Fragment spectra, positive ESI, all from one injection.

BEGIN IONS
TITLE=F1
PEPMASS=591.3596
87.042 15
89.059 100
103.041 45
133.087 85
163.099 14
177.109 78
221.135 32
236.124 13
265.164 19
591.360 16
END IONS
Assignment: [M+H]+ of C26H54O14, probably HO-PEG13-OH, OCCOCCOCCOCCOCCOCCOCCOCCOCCOCCOCCOCCOCCO. tR 65 s.

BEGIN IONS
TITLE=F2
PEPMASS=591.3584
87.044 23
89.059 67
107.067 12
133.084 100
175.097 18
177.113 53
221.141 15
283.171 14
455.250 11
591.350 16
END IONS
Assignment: Composition C26H55O14+; not identified further. A better scan would help confirm this. tR 68 s.

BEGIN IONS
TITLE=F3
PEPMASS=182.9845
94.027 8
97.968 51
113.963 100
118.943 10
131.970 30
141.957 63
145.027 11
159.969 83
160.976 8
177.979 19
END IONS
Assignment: Likely inorganic or metal-containing ion. tR 53 s.

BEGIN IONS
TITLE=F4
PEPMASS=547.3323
87.044 7 C4H7O2+
89.059 62 C4H9O2+
103.039 39 C4H7O3+
131.068 10
133.085 100 C6H13O3+
177.112 60 C8H17O4+
221.140 7
235.122 9
503.302 12
531.258 7
END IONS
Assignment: [M+H]+ of C24H50O13; best candidate, uncertain: dodecaethylene glycol, OCCOCCOCCOCCOCCOCCOCCOCCOCCOCCOCCOCCO. tR 49 s.
Candidates for C24H50O13 [M+H]+, with the chance of each: dodecaethylene glycol, OCCOCCOCCOCCOCCOCCOCCOCCOCCOCCOCCOCCO, p=0.67; other, p=0.33

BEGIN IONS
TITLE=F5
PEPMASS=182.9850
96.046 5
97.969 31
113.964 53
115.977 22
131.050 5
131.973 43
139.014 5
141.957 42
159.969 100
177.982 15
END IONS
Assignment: Likely inorganic or metal-containing ion. tR 65 s.

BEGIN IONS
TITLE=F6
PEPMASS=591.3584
87.044 11 C4H7O2+
89.060 79 C4H9O2+ from *CCOCCO
103.037 5
130.086 5
131.068 13
133.086 100 C6H13O3+ from *CCOCCOCCO
177.109 31
221.136 31
573.348 5 C26H53O13+
591.359 10 C26H55O14+ (precursor)
END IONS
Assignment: [M+H]+ of C26H54O14, probably HO-PEG13-OH, OCCOCCOCCOCCOCCOCCOCCOCCOCCOCCOCCOCCOCCO. A better scan would help confirm this. tR 69 s.
Candidates for C26H54O14 [M+H]+, with the chance of each: HO-PEG13-OH, OCCOCCOCCOCCOCCOCCOCCOCCOCCOCCOCCOCCOCCO, p=0.78; other, p=0.22

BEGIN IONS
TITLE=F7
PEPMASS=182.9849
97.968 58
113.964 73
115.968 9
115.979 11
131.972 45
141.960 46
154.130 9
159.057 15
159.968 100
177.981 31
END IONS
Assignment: Likely inorganic or metal-containing ion. tR 44 s.

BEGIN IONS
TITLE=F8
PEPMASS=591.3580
89.060 100 C4H9O2+ from *CCOCCO
103.038 31 C4H7O3+
133.086 90 C6H13O3+ from *CCOCCOCCO
177.109 42
191.092 10
207.127 10
221.140 14
235.120 10
265.163 8 C12H25O6+ from *CCOCCOCCOCCOCCOCCO
591.359 21 C26H55O14+ (precursor)
END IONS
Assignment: [M+H]+ of C26H54O14, probably HO-PEG13-OH, OCCOCCOCCOCCOCCOCCOCCOCCOCCOCCOCCOCCOCCO. A better scan would help confirm this. tR 64 s.
Candidates for C26H54O14 [M+H]+, with the chance of each: HO-PEG13-OH, OCCOCCOCCOCCOCCOCCOCCOCCOCCOCCOCCOCCOCCO, p=0.77; other, p=0.23

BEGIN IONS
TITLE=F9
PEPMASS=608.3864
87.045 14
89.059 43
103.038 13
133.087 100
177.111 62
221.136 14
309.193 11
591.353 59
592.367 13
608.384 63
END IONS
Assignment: Tentative composition C26H58NO14+. A better scan would help confirm this. tR 72 s.

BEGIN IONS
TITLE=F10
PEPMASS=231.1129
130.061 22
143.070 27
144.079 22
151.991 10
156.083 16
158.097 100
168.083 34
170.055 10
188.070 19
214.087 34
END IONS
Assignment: [M+H]+ of C13H14N2O2; a weak lead is Tetrahydroharman-3-carboxylic acid, CC1NC(C(=O)O)Cc2c1[nH]c1ccccc21 or something close to it. tR 47 s.

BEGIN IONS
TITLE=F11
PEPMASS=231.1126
95.085 9 C7H11+
115.051 13
130.066 19 C9H8N+
143.070 31
158.097 100 C11H12N+
188.067 10
189.112 10
214.086 18 C13H12NO2+
215.093 12 C13H13NO2+•
231.112 42 C13H15N2O2+ (precursor)
END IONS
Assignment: Ion C13H15N2O2+, likely [M+H]+ of C13H14N2O2; structure open. tR 43 s.
Candidates for C13H14N2O2 [M+H]+, with the chance of each: Tetrahydroharman-3-carboxylic acid, CC1NC(C(=O)O)Cc2c1[nH]c1ccccc21, p=0.22; other, p=0.78

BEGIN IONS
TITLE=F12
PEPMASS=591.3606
87.044 18 C4H7O2+
89.060 73 C4H9O2+ from *CCOCCO
103.038 27 C4H7O3+
131.068 15
133.085 100 C6H13O3+ from *CCOCCOCCO
147.063 16
177.111 54 C8H17O4+ from *CCOCCOCCOCCO
221.142 21
547.325 11
575.292 11
END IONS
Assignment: [M+H]+ of C26H54O14, probably HO-PEG13-OH, OCCOCCOCCOCCOCCOCCOCCOCCOCCOCCOCCOCCOCCO. Class: Organooxygen compounds. tR 63 s.
Candidates for C26H54O14 [M+H]+, with the chance of each: HO-PEG13-OH, OCCOCCOCCOCCOCCOCCOCCOCCOCCOCCOCCOCCOCCO, p=0.83; other, p=0.17

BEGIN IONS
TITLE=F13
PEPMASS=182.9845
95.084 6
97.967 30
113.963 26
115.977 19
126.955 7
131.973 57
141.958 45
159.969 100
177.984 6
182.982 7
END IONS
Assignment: Likely inorganic or metal-containing ion. tR 51 s.

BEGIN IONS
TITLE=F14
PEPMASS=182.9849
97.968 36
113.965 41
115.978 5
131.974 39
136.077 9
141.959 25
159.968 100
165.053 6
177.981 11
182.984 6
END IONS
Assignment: Likely inorganic or metal-containing ion. tR 43 s.

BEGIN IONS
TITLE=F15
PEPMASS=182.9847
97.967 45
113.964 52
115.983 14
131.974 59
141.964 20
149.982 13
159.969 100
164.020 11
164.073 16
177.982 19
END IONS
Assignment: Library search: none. No confident formula. tR 54 s.

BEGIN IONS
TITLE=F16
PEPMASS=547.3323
87.043 8 C4H7O2+
89.060 94 C4H9O2+ from *CCOCCO
131.072 6
133.085 100 C6H13O3+ from *CCOCCOCCO
175.095 8
177.110 48
178.116 4
221.138 8 C10H21O5+ from *CCOCCOCCOCCOCCO
265.163 5 C12H25O6+ from *CCOCCOCCOCCOCCOCCO
547.331 19 C24H51O13+ (precursor)
END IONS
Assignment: [M+H]+ of C24H50O13, probably dodecaethylene glycol, OCCOCCOCCOCCOCCOCCOCCOCCOCCOCCOCCOCCO. tR 59 s.
Candidates for C24H50O13 [M+H]+, with the chance of each: dodecaethylene glycol, OCCOCCOCCOCCOCCOCCOCCOCCOCCOCCOCCOCCO, p=0.71; other, p=0.29

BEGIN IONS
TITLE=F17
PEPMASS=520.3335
89.060 87 C4H9O2+
103.038 15 C4H7O3+
107.069 9 C4H11O3+
133.086 100 C6H13O3+
177.111 42 C8H17O4+
221.138 22 C10H21O5+
503.306 78 C22H47O12+
504.308 17
517.222 21
520.336 30 C22H50NO12+ (precursor)
END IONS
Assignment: [M+NH4]+ of C22H46O12; best candidate, uncertain: undecaethylene glycol, OCCOCCOCCOCCOCCOCCOCCOCCOCCOCCOCCO. tR 39 s.
Candidates for C22H46O12 [M+NH4]+, with the chance of each: undecaethylene glycol, OCCOCCOCCOCCOCCOCCOCCOCCOCCOCCOCCO, p=0.54; other, p=0.46

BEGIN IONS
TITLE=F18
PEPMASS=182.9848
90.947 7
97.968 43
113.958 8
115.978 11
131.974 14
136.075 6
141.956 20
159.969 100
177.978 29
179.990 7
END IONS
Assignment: Likely inorganic or metal-containing ion. tR 53 s.

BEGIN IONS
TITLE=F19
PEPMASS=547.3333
87.044 19 C4H7O2+
89.059 100 C4H9O2+ from *CCOCCO
103.039 14 C4H7O3+
133.084 93
134.088 15
163.095 10
175.101 10
177.112 68 C8H17O4+ from *CCOCCOCCOCCO
503.315 11
547.337 13 C24H51O13+ (precursor)
END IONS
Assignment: [M+H]+ of C24H50O13, probably dodecaethylene glycol, OCCOCCOCCOCCOCCOCCOCCOCCOCCOCCOCCOCCO. tR 47 s.
Candidates for C24H50O13 [M+H]+, with the chance of each: dodecaethylene glycol, OCCOCCOCCOCCOCCOCCOCCOCCOCCOCCOCCOCCO, p=0.83; other, p=0.17

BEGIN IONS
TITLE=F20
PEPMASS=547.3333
87.043 28 C4H7O2+
89.060 100 C4H9O2+
103.037 31
131.069 18
133.085 90 C6H13O3+
134.090 11
147.068 8
177.110 47
221.137 9 C10H21O5+
531.258 7
END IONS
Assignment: Tentative composition C24H51O13+. Another ion of the same compound would help confirm this. tR 48 s.

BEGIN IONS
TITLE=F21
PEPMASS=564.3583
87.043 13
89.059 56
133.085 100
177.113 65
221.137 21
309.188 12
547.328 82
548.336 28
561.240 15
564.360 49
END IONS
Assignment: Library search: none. No confident formula. Small ions: 89.059 C4H9O2+. Possible markers: 89.059 (polyethylene glycol unit). tR 51 s.

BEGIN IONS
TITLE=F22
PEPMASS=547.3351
89.060 100 C4H9O2+ from *CCOCCO
131.074 23
133.085 96 C6H13O3+ from *CCOCCOCCO
177.113 42
221.138 18 C10H21O5+ from *CCOCCOCCOCCOCCO
327.200 15 C14H31O8+ from *OCCOCCOCCOCCOCCOCCOCCO
503.316 15
504.307 14
531.269 13
547.331 14 C24H51O13+ (precursor)
END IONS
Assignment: [M+H]+ of C24H50O13, probably dodecaethylene glycol, OCCOCCOCCOCCOCCOCCOCCOCCOCCOCCOCCOCCO. A better scan would help confirm this. tR 42 s.
Candidates for C24H50O13 [M+H]+, with the chance of each: dodecaethylene glycol, OCCOCCOCCOCCOCCOCCOCCOCCOCCOCCOCCOCCO, p=0.76; other, p=0.24

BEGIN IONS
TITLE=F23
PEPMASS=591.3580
89.059 100 C4H9O2+ from *CCOCCO
133.084 76
150.977 12
175.093 11
177.111 51 C8H17O4+ from *CCOCCOCCOCCO
191.091 11 C8H15O5+
286.050 13
313.867 14
417.131 11
547.330 18 C24H51O13+
END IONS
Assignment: [M+H]+ of C26H54O14, probably HO-PEG13-OH, OCCOCCOCCOCCOCCOCCOCCOCCOCCOCCOCCOCCOCCO. tR 59 s.
Candidates for C26H54O14 [M+H]+, with the chance of each: HO-PEG13-OH, OCCOCCOCCOCCOCCOCCOCCOCCOCCOCCOCCOCCOCCO, p=0.83; other, p=0.17

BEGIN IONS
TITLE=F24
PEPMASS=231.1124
143.071 9
144.079 8
156.079 10
157.085 9
158.096 100 C11H12N+
167.073 15 C12H9N+•
168.080 21 C12H10N+
188.072 10
214.084 57
231.112 36 C13H15N2O2+ (precursor)
END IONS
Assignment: [M+H]+ of C13H14N2O2; a weak lead is Tetrahydroharman-3-carboxylic acid, CC1NC(C(=O)O)Cc2c1[nH]c1ccccc21 or something close to it. A better scan would help confirm this. tR 49 s.
Candidates for C13H14N2O2 [M+H]+, with the chance of each: Tetrahydroharman-3-carboxylic acid, CC1NC(C(=O)O)Cc2c1[nH]c1ccccc21, p=0.39; CC1(C(=O)O)NCCc2c1[nH]c1ccccc21, p=0.03; other, p=0.58

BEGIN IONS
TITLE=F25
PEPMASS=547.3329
87.044 7 C4H7O2+
89.060 98 C4H9O2+
103.039 10 C4H7O3+
133.086 100 C6H13O3+
177.112 38 C8H17O4+
221.138 7 C10H21O5+
265.173 9
503.306 13 C22H47O12+
544.271 12
547.331 16 C24H51O13+ (precursor)
END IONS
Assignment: [M+H]+ of C24H50O13; probably dodecaethylene glycol, OCCOCCOCCOCCOCCOCCOCCOCCOCCOCCOCCOCCO or a near isomer. tR 46 s.
Candidates for C24H50O13 [M+H]+, with the chance of each: dodecaethylene glycol, OCCOCCOCCOCCOCCOCCOCCOCCOCCOCCOCCOCCO, p=0.44; other, p=0.56

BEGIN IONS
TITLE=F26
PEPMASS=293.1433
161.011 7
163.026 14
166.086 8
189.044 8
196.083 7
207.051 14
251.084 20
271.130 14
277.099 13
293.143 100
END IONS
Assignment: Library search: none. No confident formula. tR 58 s.

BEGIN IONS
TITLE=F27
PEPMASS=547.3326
87.044 7 C4H7O2+
89.060 100 C4H9O2+ from *CCOCCO
90.063 7
131.068 6
133.086 99 C6H13O3+ from *CCOCCOCCO
134.089 5
175.096 5 C8H15O4+
177.112 45 C8H17O4+ from *CCOCCOCCOCCO
221.139 10
547.330 20 C24H51O13+ (precursor)
END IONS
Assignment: [M+H]+ of C24H50O13, probably dodecaethylene glycol, OCCOCCOCCOCCOCCOCCOCCOCCOCCOCCOCCOCCO. tR 58 s.
Candidates for C24H50O13 [M+H]+, with the chance of each: dodecaethylene glycol, OCCOCCOCCOCCOCCOCCOCCOCCOCCOCCOCCOCCO, p=0.70; other, p=0.30

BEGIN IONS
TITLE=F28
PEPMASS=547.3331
87.043 7 C4H7O2+
89.059 87 C4H9O2+ from *CCOCCO
131.070 7 C6H11O3+
133.086 100 C6H13O3+ from *CCOCCOCCO
134.090 3
177.112 43 C8H17O4+ from *CCOCCOCCOCCO
221.139 17 C10H21O5+ from *CCOCCOCCOCCOCCO
309.189 4
547.329 12 C24H51O13+ (precursor)
END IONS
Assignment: [M+H]+ of C24H50O13, probably dodecaethylene glycol, OCCOCCOCCOCCOCCOCCOCCOCCOCCOCCOCCOCCO. tR 58 s.
Candidates for C24H50O13 [M+H]+, with the chance of each: dodecaethylene glycol, OCCOCCOCCOCCOCCOCCOCCOCCOCCOCCOCCOCCO, p=0.71; other, p=0.29

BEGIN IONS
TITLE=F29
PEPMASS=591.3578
89.060 64 C4H9O2+ from *CCOCCO
103.038 8 C4H7O3+
131.070 12 C6H11O3+
133.085 100 C6H13O3+ from *CCOCCOCCO
147.063 10
175.095 11
177.112 18 C8H17O4+ from *CCOCCOCCOCCO
221.137 8
265.164 13 C12H25O6+ from *CCOCCOCCOCCOCCOCCO
591.358 18 C26H55O14+ (precursor)
END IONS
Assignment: [M+H]+ of C26H54O14, probably HO-PEG13-OH, OCCOCCOCCOCCOCCOCCOCCOCCOCCOCCOCCOCCOCCO. tR 67 s.
Candidates for C26H54O14 [M+H]+, with the chance of each: HO-PEG13-OH, OCCOCCOCCOCCOCCOCCOCCOCCOCCOCCOCCOCCOCCO, p=0.83; other, p=0.17

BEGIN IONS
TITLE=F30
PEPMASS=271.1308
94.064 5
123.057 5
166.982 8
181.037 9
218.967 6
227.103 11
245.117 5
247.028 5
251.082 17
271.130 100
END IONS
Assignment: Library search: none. No confident formula. tR 47 s.

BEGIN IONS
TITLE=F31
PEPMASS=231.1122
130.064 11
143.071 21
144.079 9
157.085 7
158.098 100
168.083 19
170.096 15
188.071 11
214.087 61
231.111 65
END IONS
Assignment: Composition C13H15N2O2+; not identified further. A better scan would help confirm this. tR 51 s.

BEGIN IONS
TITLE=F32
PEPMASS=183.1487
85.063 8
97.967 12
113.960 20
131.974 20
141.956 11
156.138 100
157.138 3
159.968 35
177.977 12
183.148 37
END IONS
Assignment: Ion C10H19N2O+, likely [M+H]+ of C10H18N2O; structure open. tR 68 s.

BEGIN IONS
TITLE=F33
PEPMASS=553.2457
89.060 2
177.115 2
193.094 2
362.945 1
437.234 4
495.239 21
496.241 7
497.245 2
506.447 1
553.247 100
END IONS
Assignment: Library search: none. No confident formula. Small ions: 89.060 C4H9O2+. tR 49 s.

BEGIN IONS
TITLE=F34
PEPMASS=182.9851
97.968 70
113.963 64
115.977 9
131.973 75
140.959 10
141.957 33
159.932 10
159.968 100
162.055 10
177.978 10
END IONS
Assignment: Likely inorganic or metal-containing ion. tR 41 s.

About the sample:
Organism or sample type: Homo sapiens
Acquired on: maXis
Study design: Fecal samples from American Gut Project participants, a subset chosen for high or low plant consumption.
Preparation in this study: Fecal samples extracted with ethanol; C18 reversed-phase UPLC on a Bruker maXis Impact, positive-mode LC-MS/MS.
Run details: extract: ethanol; material: feces; method: C18 RP-UPLC, Bruker maXis Impact, positive mode
Study: AGP high/low plant consumption subset
